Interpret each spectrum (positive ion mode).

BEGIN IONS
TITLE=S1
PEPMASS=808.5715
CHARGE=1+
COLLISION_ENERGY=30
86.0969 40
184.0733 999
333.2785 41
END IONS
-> [M+H]+ of C42H82NO11P; a weak lead is CCCCCCCCCCCCCCCC(=O)OCC(COP(=O)([O-])OCC[N+](C)(C)C)OC(=O)CCCCCCCC1OOC(CCCCCCCC)O1 or something close to it. Class: Glycerophospholipids. (p = 0.52). Eluted at 13.7 min.
Annotated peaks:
333.2785 C22H37O2+
184.0733 C5H15NO4P+
86.0969 C5H12N+

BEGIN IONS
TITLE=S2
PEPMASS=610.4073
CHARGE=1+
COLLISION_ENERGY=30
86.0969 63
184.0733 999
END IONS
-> Likely the lipid LPC 22:1;O2 or its isomer PC O-22:1;O2 (C30H60NO9P, [M+H]+). (p = 0.84). Eluted at 13.7 min.
Annotated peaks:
184.0733 C5H15NO4P+
86.0969 C5H12N+

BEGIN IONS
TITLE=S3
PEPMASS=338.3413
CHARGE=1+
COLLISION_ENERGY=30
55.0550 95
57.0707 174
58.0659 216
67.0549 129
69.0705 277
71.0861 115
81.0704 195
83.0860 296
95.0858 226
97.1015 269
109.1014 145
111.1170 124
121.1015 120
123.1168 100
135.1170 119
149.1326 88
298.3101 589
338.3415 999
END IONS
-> Likely the lipid FA 22:1 amide (C22H43NO, [M+H]+). (p = 0.82). Eluted at 13.7 min.
Annotated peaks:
338.3415 C22H44NO+ precursor
298.3101 C19H40NO+ loss of C3H4
149.1326 C11H17+
135.1170 C10H15+
123.1168 C9H15+
121.1015 C9H13+
111.1170 C8H15+
109.1014 C8H13+
97.1015 C7H13+
95.0858 C7H11+
83.0860 C6H11+
81.0704 C6H9+
71.0861 C5H11+
69.0705 C5H9+
67.0549 C5H7+
58.0659 C3H8N+
57.0707 C4H9+
55.0550 C4H7+

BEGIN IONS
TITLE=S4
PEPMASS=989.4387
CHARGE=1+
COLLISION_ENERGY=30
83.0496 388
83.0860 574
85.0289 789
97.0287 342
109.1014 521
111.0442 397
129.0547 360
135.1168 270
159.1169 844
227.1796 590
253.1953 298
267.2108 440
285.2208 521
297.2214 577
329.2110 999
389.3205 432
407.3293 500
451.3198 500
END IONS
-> Ion formula probably C47H73O20S+. (p = 0.54). Eluted at 13.7 min.
Annotated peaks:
389.3205 C29H41+
329.2110 C21H29O3+
297.2214 C21H29O+
267.2108 C20H27+
253.1953 C19H25+
227.1796 C17H23+
159.1169 C12H15+
135.1168 C10H15+
129.0547 C6H9O3+
111.0442 C6H7O2+
109.1014 C8H13+
97.0287 C5H5O2+
85.0289 C4H5O2+
83.0860 C6H11+
83.0496 C5H7O+

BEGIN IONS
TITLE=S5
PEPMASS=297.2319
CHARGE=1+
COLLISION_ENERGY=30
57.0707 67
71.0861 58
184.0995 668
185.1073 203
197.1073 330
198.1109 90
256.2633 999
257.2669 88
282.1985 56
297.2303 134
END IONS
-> Likely formula C20H28N2 ([M+H]+, ion C20H29N2+). Class: Organonitrogen compounds. (p = 0.97). Eluted at 13.8 min.
Annotated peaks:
297.2303 C20H29N2+ precursor
197.1073 C13H13N2+
185.1073 C12H13N2+
184.0995 C12H12N2+•
71.0861 C5H11+
57.0707 C4H9+

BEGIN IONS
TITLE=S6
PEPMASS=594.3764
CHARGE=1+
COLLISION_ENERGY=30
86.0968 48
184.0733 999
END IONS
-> Tentatively the lipid PC 21:1;O (C29H56NO9P, [M+H]+). (p = 0.54). Eluted at 13.8 min.
Annotated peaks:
184.0733 C5H15NO4P+
86.0968 C5H12N+

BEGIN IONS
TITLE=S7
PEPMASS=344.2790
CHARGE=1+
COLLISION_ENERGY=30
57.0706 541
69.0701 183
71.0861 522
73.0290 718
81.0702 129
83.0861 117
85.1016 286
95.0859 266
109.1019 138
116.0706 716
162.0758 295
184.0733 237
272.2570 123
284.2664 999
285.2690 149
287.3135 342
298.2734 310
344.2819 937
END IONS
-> Ion formula probably C19H38NO4+. (p = 0.79). Eluted at 13.8 min.
Annotated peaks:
344.2819 C19H38NO4+ precursor
162.0758 C6H12NO4+
116.0706 C5H10NO2+
109.1019 C8H13+
95.0859 C7H11+
85.1016 C6H13+
83.0861 C6H11+
81.0702 C6H9+
73.0290 C3H5O2+
71.0861 C5H11+
69.0701 C5H9+
57.0706 C4H9+

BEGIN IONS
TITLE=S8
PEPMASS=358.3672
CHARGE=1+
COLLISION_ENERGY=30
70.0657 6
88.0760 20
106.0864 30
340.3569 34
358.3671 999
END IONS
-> Ion formula C22H48NO2+; adduct and structure open. (p = 1.00). Eluted at 13.8 min.

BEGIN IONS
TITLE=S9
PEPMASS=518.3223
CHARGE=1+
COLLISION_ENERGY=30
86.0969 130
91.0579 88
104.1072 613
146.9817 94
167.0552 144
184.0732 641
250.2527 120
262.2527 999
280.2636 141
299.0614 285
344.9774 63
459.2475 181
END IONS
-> Tentatively the lipid LPC 16:0 (C24H50NO7P, [M+Na]+). (p = 0.56). Eluted at 13.8 min.
Annotated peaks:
280.2636 C18H34NO+
262.2527 C18H32N+
250.2527 C17H32N+
146.9817 C2H5NaO4P+
104.1072 C5H14NO+
86.0969 C5H12N+

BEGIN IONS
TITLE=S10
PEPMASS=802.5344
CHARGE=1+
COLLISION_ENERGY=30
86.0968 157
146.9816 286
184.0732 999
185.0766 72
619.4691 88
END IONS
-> Ion formula probably C44H78NNaO8P+. Class: Glycerophospholipids. (p = 0.87). Eluted at 13.8 min.
Annotated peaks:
146.9816 C2H5NaO4P+
86.0968 C5H12N+

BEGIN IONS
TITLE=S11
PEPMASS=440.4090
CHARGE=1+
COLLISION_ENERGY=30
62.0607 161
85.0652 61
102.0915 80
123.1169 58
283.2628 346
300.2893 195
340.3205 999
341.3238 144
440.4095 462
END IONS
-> Likely formula C27H53NO3 ([M+H]+, ion C27H54NO3+). Eluted at 13.8 min.

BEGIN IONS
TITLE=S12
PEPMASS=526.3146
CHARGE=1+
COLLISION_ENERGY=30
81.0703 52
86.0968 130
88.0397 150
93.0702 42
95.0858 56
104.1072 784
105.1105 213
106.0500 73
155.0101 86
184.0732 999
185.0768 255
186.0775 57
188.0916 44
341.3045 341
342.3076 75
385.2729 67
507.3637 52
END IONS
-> Tentatively the lipid LPS 18:0 (C24H48NO9P, [M+H]+). (p = 0.66) The spectrum may be mixed. Eluted at 13.8 min.
Annotated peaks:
385.2729 C18H42O6P+
188.0916 C8H14NO4+
184.0732 C5H15NO4P+
155.0101 C3H8O5P+
106.0500 C3H8NO3+
104.1072 C5H14NO+
95.0858 C7H11+
93.0702 C7H9+
88.0397 C3H6NO2+
86.0968 C5H12N+
81.0703 C6H9+

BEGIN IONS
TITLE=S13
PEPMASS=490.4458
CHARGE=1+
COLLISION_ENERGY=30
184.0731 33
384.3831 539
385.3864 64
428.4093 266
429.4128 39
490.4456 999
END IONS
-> Ion formula probably C28H60NO5+. Eluted at 13.8 min.

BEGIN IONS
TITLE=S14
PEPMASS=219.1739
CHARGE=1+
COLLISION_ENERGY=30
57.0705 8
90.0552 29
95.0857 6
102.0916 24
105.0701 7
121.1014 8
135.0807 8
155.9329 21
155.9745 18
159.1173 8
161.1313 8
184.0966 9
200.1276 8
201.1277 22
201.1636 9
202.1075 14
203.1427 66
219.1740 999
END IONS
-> Ion formula C15H23O+; adduct and structure open. Eluted at 13.8 min.

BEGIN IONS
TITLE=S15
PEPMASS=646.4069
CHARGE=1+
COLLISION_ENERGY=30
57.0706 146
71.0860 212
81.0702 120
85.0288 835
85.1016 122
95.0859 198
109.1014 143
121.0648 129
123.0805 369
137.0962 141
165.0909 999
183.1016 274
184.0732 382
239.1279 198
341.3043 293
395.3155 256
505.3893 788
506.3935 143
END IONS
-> Ion formula probably C33H61NO9P+. (p = 0.77). Eluted at 13.9 min.
Annotated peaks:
505.3893 C31H53O5+
395.3155 C24H43O4+
239.1279 C13H19O4+
184.0732 C5H15NO4P+
183.1016 C10H15O3+
165.0909 C10H13O2+
137.0962 C9H13O+
123.0805 C8H11O+
121.0648 C8H9O+
109.1014 C8H13+
95.0859 C7H11+
85.1016 C6H13+
85.0288 C4H5O2+
81.0702 C6H9+
71.0860 C5H11+
57.0706 C4H9+

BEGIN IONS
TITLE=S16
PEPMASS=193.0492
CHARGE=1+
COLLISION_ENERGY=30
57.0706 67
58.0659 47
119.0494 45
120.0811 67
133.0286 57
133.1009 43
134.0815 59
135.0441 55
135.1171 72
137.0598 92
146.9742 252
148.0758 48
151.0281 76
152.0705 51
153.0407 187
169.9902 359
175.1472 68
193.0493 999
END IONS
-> Unknown. The spectrum may be mixed. Eluted at 13.9 min.

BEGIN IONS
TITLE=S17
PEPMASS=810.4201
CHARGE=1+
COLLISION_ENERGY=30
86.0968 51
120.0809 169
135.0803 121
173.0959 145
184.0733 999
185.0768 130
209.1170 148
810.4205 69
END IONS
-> Small ions: 135.0803 C9H11O+, 120.0809 C8H10N+, 86.0968 C5H12N+. Possible markers: 120.0809 (phenylalanine immonium). Eluted at 13.9 min.

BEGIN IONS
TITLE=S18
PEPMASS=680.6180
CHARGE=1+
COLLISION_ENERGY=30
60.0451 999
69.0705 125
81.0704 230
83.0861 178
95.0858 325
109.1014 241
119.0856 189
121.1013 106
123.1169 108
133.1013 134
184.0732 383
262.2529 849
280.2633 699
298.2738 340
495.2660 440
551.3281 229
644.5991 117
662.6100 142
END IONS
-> Neutral losses: H2O to 662.6100, 2 H2O to 644.5991. Small ions: 133.1013 C10H13+, 123.1169 C9H15+, 121.1013 C9H13+, 119.0856 C9H11+, 109.1014 C8H13+, 95.0858 C7H11+, 83.0861 C6H11+, 81.0704 C6H9+, 69.0705 C5H9+. Eluted at 13.9 min.

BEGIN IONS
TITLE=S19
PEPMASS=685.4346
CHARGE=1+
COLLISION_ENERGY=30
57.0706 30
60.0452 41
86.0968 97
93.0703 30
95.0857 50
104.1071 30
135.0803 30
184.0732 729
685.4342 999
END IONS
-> Small ions: 95.0857 C7H11+, 86.0968 C5H12N+. Eluted at 13.9 min.

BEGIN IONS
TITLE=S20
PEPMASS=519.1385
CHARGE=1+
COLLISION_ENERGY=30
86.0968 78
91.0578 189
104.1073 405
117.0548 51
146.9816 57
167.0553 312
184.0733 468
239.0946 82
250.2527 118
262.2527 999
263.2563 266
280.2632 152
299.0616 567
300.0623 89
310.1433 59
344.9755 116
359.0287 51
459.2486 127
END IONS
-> Likely siloxane background ion. (p = 0.95). Eluted at 13.9 min.

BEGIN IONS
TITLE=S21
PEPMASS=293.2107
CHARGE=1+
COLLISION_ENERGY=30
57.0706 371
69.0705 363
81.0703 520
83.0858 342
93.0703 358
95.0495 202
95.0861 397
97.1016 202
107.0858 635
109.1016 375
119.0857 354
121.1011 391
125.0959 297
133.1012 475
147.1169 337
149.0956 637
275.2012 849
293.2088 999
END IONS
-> Neutral losses: H2O to 275.2012. Small ions: 147.1169 C11H15+, 133.1012 C10H13+, 125.0959 C8H13O+, 121.1011 C9H13+, 119.0857 C9H11+, 109.1016 C8H13+, 107.0858 C8H11+, 97.1016 C7H13+, 95.0861 C7H11+, 95.0495 C6H7O+, 93.0703 C7H9+, 83.0858 C6H11+, 81.0703 C6H9+, 69.0705 C5H9+. Eluted at 13.9 min.

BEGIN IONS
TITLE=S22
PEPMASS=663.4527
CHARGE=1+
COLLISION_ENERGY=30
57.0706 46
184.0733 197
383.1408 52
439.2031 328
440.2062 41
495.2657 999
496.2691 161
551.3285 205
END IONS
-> Likely Tris(2,4-di-tert-butylphenyl)phosphate, CC(C)(C)c1ccc(OP(=O)(Oc2ccc(C(C)(C)C)cc2C(C)(C)C)Oc2ccc(C(C)(C)C)cc2C(C)(C)C)c(C(C)(C)C)c1 (C42H63O4P, [M+H]+). Class: Organic phosphoric acids and derivatives. (p = 0.81). Eluted at 14.0 min.
Annotated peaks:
551.3285 C34H48O4P+
495.2657 C30H40O4P+
439.2031 C26H32O4P+
383.1408 C22H24O4P+
57.0706 C4H9+ (piece *C(C)(C)C)
Chance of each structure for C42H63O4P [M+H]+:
Tris(2,4-di-tert-butylphenyl)phosphate, CC(C)(C)c1ccc(OP(=O)(Oc2ccc(C(C)(C)C)cc2C(C)(C)C)Oc2ccc(C(C)(C)C)cc2C(C)(C)C)c(C(C)(C)C)c1 (0.81)
something else (0.19)

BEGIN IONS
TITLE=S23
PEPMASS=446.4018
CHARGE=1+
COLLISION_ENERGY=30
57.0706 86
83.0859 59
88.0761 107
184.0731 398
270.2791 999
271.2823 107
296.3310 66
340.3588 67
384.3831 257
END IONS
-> Small ions: 88.0761 C4H10NO+, 83.0859 C6H11+. Eluted at 14.0 min.

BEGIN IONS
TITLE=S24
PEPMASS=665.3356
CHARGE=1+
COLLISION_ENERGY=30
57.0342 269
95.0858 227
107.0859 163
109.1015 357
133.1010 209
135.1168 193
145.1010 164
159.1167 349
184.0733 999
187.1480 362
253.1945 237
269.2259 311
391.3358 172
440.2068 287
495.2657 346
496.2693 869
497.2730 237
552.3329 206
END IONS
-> Small ions: 159.1167 C12H15+, 145.1010 C11H13+, 135.1168 C10H15+, 133.1010 C10H13+, 109.1015 C8H13+, 107.0859 C8H11+, 95.0858 C7H11+. Eluted at 14.0 min.

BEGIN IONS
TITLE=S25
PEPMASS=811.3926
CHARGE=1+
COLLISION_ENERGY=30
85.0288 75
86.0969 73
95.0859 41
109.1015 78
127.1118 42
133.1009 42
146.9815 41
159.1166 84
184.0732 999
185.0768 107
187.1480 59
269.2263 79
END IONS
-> Small ions: 159.1166 C12H15+, 109.1015 C8H13+, 86.0969 C5H12N+, 85.0288 C4H5O2+. Eluted at 14.0 min.

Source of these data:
Organism: Mus musculus
Acquired on: Thermo Q Exactive Orbitrap
Study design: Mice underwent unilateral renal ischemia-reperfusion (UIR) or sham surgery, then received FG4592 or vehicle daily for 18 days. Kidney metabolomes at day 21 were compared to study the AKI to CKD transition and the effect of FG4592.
This injection: time: day 21 after surgery; method: positive mode; strain: C57BL/6; treatment: unilateral ischemia-reperfusion (UIR); material: kidney
Title: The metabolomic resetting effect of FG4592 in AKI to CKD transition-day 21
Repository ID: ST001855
